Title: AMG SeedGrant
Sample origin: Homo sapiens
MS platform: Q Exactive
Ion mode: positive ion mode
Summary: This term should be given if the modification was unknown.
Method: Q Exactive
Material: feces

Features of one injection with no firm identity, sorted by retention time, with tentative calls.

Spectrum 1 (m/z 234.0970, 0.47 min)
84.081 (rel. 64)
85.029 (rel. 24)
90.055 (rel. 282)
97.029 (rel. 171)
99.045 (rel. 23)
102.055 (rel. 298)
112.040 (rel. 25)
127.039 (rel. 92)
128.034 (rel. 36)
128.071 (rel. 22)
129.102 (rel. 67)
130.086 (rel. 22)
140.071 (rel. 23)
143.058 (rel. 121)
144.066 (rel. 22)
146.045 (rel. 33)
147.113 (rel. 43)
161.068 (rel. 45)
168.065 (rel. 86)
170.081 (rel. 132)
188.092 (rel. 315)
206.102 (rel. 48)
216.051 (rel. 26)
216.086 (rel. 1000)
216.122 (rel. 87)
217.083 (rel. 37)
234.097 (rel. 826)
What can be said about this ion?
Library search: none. Formula: undetermined. Fragments with one fitting formula: 127.039 C6H7O3+, 102.055 C4H8NO2+, 97.029 C5H5O2+, 90.055 C3H8NO2+, 84.081 C5H10N+.

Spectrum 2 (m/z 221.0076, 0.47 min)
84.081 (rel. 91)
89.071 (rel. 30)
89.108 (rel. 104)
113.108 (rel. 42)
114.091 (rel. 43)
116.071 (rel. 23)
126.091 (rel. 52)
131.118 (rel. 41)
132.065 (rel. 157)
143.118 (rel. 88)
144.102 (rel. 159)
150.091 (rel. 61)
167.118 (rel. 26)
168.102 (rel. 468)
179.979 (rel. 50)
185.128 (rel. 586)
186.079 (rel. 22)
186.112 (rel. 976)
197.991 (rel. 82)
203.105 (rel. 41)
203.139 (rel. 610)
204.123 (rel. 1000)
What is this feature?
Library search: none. Formula: undetermined.

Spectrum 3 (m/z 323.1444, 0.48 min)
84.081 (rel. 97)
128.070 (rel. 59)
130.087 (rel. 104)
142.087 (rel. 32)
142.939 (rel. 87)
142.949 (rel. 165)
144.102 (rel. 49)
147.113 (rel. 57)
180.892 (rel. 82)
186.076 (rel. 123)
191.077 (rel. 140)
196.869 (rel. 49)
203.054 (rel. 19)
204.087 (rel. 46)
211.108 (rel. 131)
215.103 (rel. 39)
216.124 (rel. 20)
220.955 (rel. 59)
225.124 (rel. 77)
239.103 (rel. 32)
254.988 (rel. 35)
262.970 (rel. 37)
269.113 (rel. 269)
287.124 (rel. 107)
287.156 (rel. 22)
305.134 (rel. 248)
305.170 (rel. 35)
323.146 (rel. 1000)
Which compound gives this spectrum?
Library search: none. Formula: undetermined. Fragments with one fitting formula: 147.113 C6H15N2O2+, 144.102 C7H14NO2+, 142.087 C7H12NO2+, 130.087 C6H12NO2+, 84.081 C5H10N+.

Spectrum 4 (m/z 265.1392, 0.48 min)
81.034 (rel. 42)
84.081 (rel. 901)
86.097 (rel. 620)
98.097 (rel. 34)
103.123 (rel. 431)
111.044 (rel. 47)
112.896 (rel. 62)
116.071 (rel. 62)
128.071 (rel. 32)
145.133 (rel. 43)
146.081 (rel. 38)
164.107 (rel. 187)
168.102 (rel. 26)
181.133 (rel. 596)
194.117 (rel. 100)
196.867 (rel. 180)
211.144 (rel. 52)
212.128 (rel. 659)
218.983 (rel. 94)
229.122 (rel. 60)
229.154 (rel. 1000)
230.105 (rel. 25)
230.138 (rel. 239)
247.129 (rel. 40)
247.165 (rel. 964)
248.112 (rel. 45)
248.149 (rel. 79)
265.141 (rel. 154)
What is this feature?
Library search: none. Formula: undetermined. Fragments with one fitting formula: 116.071 C5H10NO2+, 103.123 C5H15N2+, 86.097 C5H12N+, 84.081 C5H10N+.

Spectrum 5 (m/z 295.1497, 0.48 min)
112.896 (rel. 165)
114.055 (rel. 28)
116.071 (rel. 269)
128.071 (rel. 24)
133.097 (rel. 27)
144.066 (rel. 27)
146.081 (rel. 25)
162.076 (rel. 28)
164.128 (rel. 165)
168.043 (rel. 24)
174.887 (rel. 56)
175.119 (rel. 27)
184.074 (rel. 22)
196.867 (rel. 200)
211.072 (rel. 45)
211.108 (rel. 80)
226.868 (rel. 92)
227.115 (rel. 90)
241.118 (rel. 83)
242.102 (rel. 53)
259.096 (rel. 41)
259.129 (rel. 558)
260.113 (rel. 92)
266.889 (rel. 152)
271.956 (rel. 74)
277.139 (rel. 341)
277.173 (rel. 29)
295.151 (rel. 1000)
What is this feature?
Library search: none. Formula: undetermined. Fragments with one fitting formula: 164.128 C7H18NO3+, 116.071 C5H10NO2+, 114.055 C5H8NO2+.

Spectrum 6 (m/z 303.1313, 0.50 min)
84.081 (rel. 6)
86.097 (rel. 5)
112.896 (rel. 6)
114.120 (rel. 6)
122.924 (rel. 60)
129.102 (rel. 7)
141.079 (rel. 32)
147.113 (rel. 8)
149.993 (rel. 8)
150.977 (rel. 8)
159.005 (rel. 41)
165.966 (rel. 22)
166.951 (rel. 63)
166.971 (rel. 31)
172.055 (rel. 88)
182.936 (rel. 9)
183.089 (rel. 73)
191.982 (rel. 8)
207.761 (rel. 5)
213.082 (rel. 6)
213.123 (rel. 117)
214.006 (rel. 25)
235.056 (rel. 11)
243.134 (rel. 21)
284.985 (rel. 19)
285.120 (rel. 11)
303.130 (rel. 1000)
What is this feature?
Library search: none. Formula: undetermined. Fragments with one fitting formula: 147.113 C6H15N2O2+, 84.081 C5H10N+.

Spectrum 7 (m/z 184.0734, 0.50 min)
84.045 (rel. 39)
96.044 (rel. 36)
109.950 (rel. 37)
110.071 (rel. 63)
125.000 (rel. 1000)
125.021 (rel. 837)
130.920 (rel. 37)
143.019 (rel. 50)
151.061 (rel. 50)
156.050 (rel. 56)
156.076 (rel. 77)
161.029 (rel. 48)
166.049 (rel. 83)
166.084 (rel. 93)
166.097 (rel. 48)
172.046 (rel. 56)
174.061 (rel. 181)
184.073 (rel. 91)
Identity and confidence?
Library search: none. Formula: undetermined. Fragments with one fitting formula: 110.071 C5H8N3+.

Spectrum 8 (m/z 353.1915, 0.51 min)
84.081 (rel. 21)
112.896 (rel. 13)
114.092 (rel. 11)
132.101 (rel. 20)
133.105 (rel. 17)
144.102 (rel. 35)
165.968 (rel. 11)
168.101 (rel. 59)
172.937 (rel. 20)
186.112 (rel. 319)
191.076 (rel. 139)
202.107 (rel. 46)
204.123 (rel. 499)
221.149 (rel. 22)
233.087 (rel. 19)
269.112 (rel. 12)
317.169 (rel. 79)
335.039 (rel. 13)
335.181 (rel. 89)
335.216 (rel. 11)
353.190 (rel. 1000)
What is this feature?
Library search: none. Formula: undetermined.

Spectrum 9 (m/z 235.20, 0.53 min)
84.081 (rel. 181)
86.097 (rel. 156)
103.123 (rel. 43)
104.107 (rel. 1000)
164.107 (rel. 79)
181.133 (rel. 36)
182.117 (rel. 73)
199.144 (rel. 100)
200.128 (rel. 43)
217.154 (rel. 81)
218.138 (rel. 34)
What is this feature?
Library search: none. Formula: undetermined. Fragments with one fitting formula: 104.107 C5H14NO+.

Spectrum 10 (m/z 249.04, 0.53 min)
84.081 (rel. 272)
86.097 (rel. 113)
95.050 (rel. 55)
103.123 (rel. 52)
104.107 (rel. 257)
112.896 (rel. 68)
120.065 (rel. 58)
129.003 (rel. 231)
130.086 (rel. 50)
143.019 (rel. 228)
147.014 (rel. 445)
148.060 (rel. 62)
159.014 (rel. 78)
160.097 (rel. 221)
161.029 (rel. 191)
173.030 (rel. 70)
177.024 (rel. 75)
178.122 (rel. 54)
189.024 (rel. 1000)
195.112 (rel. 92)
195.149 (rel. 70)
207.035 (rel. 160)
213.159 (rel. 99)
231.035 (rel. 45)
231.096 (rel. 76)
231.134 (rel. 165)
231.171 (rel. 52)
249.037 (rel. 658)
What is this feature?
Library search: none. Formula: undetermined. Fragments with one fitting formula: 120.065 C4H10NO3+, 95.050 C6H7O+.

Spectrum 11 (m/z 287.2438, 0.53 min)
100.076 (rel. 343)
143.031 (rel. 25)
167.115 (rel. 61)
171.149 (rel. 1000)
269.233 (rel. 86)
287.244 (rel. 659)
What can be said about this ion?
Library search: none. Formula: undetermined. Fragments with one fitting formula: 100.076 C5H10NO+.

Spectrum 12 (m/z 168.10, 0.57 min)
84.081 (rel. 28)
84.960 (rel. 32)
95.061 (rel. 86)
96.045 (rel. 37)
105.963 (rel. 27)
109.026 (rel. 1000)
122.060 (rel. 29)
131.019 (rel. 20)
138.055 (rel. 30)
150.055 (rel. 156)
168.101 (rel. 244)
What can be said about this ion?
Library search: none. Formula: undetermined. Fragments with one fitting formula: 95.061 C5H7N2+.

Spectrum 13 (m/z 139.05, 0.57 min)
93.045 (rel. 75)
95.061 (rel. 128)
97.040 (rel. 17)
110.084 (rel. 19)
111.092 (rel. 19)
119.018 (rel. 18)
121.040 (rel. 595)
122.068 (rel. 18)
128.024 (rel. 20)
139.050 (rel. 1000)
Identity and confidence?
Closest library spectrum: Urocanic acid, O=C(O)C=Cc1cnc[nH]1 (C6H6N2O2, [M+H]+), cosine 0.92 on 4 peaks; too weak to name it. Formula: undetermined. Fragments with one fitting formula: 95.061 C5H7N2+.

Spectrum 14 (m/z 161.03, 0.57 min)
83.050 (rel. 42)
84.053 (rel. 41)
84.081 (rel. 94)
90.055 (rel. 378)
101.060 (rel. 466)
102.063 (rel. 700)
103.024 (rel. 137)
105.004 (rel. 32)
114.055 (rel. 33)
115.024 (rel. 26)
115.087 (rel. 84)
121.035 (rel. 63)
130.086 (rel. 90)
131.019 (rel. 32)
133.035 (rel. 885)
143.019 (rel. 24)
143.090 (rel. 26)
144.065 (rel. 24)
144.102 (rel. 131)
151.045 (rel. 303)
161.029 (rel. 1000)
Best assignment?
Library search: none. Formula: undetermined. Fragments with one fitting formula: 90.055 C3H8NO2+.

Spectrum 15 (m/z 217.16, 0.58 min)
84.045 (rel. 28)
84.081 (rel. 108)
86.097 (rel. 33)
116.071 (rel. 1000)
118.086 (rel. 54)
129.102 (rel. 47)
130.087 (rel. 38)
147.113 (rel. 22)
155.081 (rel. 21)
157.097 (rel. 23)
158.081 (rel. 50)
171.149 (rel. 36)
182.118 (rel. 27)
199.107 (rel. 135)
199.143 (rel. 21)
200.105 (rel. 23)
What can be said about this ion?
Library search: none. Formula: undetermined.

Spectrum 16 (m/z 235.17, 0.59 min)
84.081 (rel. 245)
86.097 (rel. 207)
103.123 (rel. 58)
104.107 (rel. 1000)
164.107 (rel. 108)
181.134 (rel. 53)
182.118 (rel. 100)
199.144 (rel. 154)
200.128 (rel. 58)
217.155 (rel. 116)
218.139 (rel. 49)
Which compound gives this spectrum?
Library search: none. Formula: undetermined. Fragments with one fitting formula: 103.123 C5H15N2+, 86.097 C5H12N+, 84.081 C5H10N+.

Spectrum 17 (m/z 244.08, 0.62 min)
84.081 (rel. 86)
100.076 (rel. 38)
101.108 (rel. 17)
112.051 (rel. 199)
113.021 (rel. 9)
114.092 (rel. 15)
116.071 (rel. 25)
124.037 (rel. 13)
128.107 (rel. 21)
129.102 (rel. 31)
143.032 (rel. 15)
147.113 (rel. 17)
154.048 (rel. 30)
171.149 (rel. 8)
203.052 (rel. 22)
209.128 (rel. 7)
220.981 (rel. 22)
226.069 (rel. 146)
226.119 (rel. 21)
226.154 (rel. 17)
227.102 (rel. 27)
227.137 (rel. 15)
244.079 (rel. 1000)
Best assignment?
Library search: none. Formula: undetermined. Fragments with one fitting formula: 116.071 C5H10NO2+, 114.092 C6H12NO+, 100.076 C5H10NO+, 84.081 C5H10N+.

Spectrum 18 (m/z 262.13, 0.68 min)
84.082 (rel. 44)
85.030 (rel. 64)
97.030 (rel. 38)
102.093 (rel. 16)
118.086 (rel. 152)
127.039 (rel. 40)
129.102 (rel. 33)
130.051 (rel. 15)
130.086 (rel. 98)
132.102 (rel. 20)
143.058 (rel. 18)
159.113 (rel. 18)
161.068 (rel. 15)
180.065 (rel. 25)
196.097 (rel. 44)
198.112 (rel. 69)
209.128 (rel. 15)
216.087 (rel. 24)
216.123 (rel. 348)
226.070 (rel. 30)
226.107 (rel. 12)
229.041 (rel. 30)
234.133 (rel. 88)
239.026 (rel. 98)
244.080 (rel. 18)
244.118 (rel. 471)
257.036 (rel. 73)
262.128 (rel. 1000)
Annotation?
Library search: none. Formula: undetermined. Fragments with one fitting formula: 129.102 C6H13N2O+, 118.086 C5H12NO2+.

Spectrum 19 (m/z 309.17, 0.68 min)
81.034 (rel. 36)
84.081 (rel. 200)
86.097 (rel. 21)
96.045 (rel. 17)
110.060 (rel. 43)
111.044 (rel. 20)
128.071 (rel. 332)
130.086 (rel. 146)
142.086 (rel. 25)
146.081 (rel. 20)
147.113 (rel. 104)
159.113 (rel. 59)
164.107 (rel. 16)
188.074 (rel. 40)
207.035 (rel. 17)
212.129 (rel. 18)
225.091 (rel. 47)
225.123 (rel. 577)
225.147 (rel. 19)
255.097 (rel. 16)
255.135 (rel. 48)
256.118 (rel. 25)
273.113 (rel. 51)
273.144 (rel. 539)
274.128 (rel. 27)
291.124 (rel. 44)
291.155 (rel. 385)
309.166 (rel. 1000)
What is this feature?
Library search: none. Formula: undetermined. Fragments with one fitting formula: 147.113 C6H15N2O2+, 130.086 C6H12NO2+, 128.071 C6H10NO2+, 110.060 C6H8NO+, 84.081 C5H10N+, 81.034 C5H5O+.
